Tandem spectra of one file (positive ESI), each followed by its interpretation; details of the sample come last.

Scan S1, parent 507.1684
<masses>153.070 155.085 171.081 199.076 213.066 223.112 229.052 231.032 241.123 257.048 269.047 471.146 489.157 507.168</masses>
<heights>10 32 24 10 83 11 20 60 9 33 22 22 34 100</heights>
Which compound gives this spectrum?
Ranked ion formulas (unconfirmed): C26H24FN4O6+ (score 0.08, explains 100%). Retention 395 s.

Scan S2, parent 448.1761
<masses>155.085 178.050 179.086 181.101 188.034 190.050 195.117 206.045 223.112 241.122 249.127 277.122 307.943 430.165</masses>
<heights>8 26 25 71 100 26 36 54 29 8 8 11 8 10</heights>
<ann>"C12H11+" "C9H8NO3+" "C14H11+" "C14H13+" "C10H6NO3+" "C10H8NO3+" "C15H15+" "C10H8NO4+" "C16H15O+" "" "" "C19H17O2+ (loss of C7H9NO4)" "" ""</ann>
Which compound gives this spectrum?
Tentative composition C26H26NO6+. Estimated probability 0.76. Retention 397 s.

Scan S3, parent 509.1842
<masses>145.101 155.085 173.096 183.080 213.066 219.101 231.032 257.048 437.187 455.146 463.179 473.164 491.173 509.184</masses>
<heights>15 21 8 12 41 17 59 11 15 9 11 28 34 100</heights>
<ann>"C11H13+" "C12H11+" "C12H13O+" "C13H11O+" "C12H9N2O2+" "C13H15O3+" "C12H8ClN2O+" "C14H10ClN2O+" "" "" "C27H28ClN2O3+ (loss of CH2O2)" "C28H26ClN2O3+ (loss of 2 H2O)" "C28H28ClN2O4+ (loss of H2O)" "precursor"</ann>
Which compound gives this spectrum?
Tentative composition C28H30ClN2O5+. Estimated probability 0.55. Retention 397 s.

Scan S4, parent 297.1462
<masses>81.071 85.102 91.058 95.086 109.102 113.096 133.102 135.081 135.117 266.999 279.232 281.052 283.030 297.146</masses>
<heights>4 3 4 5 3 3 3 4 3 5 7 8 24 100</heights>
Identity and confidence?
Not annotated. Retention 398 s.

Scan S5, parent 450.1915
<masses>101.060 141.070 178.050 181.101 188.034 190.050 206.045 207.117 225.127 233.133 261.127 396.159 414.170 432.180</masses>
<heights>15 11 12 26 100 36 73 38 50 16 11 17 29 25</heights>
<ann>"C5H9O2+" "C11H9+" "C9H8NO3+" "C14H13+" "C10H6NO3+" "C10H8NO3+" "C10H8NO4+" "C16H15+" "C16H17O+" "C18H17+" "" "C23H24O6+•" "" ""</ann>
What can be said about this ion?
Likely formula C26H27NO6 ([M+H]+, ion C26H28NO6+). Estimated probability 0.81. Retention 399 s.

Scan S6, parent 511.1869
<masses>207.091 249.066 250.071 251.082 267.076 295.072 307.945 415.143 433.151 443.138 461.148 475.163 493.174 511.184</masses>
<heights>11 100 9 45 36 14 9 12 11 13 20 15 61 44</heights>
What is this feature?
Tentative composition C30H27N2O6+. This ion alone may not settle the call. Retention 400 s.

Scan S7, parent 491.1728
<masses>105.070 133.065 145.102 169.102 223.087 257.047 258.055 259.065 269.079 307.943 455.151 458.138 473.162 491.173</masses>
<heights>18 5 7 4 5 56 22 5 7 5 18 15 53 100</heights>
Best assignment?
Ranked ion formulas (unconfirmed): C24H28N4NaO4S+ (score 0.16, explains 90%). Precursor loses H2O to 473.162. Retention 402 s.

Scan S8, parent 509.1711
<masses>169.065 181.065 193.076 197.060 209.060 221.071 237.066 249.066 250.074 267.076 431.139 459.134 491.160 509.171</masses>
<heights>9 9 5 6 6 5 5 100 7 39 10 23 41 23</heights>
<ann>"C12H9O+" "C13H9O+" "C13H9N2+" "C13H9O2+" "C14H9O2+" "C14H9N2O+" "C14H9N2O2+" "C15H9N2O2+" "" "C15H11N2O3+" "C25H21NO6+•" "C29H19N2O4+ (loss of CH6O2)" "C30H23N2O5+ (loss of H2O)" "precursor"</ann>
Best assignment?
Tentative composition C30H25N2O6+. Estimated probability 0.72. Retention 402 s.

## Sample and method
Organism or sample type: Pseudomonas chlororaphis
MS platform: Q-Exactive
Study design: Non-targeted MS/MS screening of three Pseudomonas isolates from agricultural soils that produce surfactant molecules. Cultures of each strain were analysed, apparently at different conditions or extraction types, alongside blanks and a QC.
Sample metadata: strain: SMMP3
Data set: Non-targted MS/MS Natural Product Screening of Pseudomonas strains
Keywords: Natural Product Discovery, Pseudomonas, MS/MS
